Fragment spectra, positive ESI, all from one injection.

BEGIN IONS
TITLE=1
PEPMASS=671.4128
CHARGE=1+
51.032 6
52.897 6
57.034 7 C3H5O+
89.060 7
116.993 7
123.117 12 C9H15+
135.897 7
156.038 8
164.921 17
165.091 100 C10H13O2+
218.872 8
243.722 8
270.170 8
604.747 9
END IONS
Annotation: Ion C37H60NaO9+, likely [M+Na]+ of C37H60O9; structure open. Another ion of the same compound would help confirm this. Estimated probability 0.82. RT = 4.8 min

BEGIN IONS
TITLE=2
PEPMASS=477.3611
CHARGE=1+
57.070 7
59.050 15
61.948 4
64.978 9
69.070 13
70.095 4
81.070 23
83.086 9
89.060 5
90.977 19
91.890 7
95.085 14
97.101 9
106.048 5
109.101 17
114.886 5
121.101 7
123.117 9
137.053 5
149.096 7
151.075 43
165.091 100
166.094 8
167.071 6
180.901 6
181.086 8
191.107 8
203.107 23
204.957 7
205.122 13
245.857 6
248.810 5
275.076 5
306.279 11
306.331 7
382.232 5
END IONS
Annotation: Low-mass fragments fit 165.091 C10H13O2+, 151.075 C9H11O2+, 149.096 C10H13O+, 123.117 C9H15+, 121.101 C9H13+, 109.101 C8H13+, 97.101 C7H13+, 95.085 C7H11+, 89.060 C4H9O2+, 83.086 C6H11+, 81.070 C6H9+, 69.070 C5H9+, 59.050 C3H7O+, 57.070 C4H9+. Formula candidates: C26H53O5S+ (score 0.26, explains 80%). RT = 5.1 min

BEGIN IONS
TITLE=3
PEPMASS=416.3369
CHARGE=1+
56.909 4
57.070 9 C4H9+
71.086 9 C5H11+
81.070 19 C6H9+
85.028 100 C4H5O2+
90.977 7
92.068 6
95.085 10 C7H11+
97.101 7 C7H13+
101.060 9 C5H9O2+
111.044 7 C6H7O2+
119.086 32 C9H11+
120.089 15
149.096 8 C10H13O+
165.091 67 C10H13O2+
166.094 15
186.224 7
194.817 6
205.123 14 C13H17O2+
209.772 6
216.192 6
218.110 6
256.207 6
374.984 7
381.855 7
399.288 11
416.335 39 C23H46NO5+ (precursor)
END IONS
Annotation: Best ion formula, uncertain: C23H46NO5+. Likely class: Fatty Acyls. Estimated probability 0.88. RT = 4.9 min

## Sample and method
Organism or sample type: Homo sapiens
Mass spectrometer: Q Exactive
Preparation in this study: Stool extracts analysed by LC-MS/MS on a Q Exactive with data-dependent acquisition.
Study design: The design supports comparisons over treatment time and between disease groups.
Sample: clinical group: inflammatory bowel disease; material: feces; time: week 4
Project: Untargeted Metabolomics Samples UCSD
MassIVE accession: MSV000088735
